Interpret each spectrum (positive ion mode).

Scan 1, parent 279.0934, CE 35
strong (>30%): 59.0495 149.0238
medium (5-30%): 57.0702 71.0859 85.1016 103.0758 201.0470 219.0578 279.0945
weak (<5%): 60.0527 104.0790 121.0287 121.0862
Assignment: Ion formula probably C18H16OP+. Much of the strong signal is not assigned to this ion. The spectrum may be mixed. RT = 1082 s

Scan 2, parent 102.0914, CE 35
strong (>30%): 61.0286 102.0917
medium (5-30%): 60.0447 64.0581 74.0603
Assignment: Composition C5H12NO+; not identified further. RT = 1084 s

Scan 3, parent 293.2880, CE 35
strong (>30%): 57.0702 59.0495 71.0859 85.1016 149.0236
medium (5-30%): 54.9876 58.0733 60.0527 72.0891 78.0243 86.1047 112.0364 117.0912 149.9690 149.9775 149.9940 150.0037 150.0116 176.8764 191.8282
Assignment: Ion C16H38NO3+, likely [M+NH4]+ of C16H34O3; structure open. The selected precursor is its M+1 isotope peak. Confidence 0.89. RT = 1086 s

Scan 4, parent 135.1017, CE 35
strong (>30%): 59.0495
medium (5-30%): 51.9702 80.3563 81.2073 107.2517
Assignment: Ion C6H15O3+, likely [M+H]+ of C6H14O3; structure open. A better scan would help confirm this. Confidence 0.78. RT = 1081 s.
Ranked candidates for C6H14O3 [M+H]+: 1,2,6-Hexanetriol, OCCCCC(O)CO: 35%; Diglyme, COCCOCCOC: 27%; poly(propylene glycol) macromolecule, CC(O)COC(C)CO: 6%; none of these: 32%
Assigned peaks: m/z 59.0495 C3H7O+ loss of C3H8O2

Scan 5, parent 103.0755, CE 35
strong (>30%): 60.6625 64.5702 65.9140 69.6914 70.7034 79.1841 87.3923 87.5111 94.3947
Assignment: Composition C5H11O2+; not identified further. A better scan would help confirm this. Much of the strong signal is not assigned to this ion. RT = 1085 s

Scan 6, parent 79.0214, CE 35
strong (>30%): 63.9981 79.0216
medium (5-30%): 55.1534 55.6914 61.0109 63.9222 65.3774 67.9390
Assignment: Likely Dimethyl sulfoxide, C[S+](C)[O-] or a close isomer (C2H6OS, [M+H]+). Confidence 0.83. RT = 1081 s.
Ranked candidates for C2H6OS [M+H]+: Dimethyl sulfoxide, C[S+](C)[O-]: 45%; 2-Mercaptoethanol, OCCS: 13%; none of these: 42%
Assigned peaks: m/z 79.0216 C2H7OS+ precursor; m/z 61.0109 C2H5S+ loss of H2O

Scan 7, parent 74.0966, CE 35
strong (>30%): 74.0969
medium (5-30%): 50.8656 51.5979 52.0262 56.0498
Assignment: Ion formula probably C4H12N+. A better scan would help confirm this. RT = 1085 s

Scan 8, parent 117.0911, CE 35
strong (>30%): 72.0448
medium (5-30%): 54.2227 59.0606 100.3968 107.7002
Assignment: Composition C6H13O2+; not identified further. A better scan would help confirm this. Much of the strong signal is not assigned to this ion. RT = 1085 s

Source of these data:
Organism: Vibrio cholerae
Mass spectrometer: Thermo Fusion Orbitrap
Method: hilic pos
Material: bacterial cells
Strain: N16961 background
Study: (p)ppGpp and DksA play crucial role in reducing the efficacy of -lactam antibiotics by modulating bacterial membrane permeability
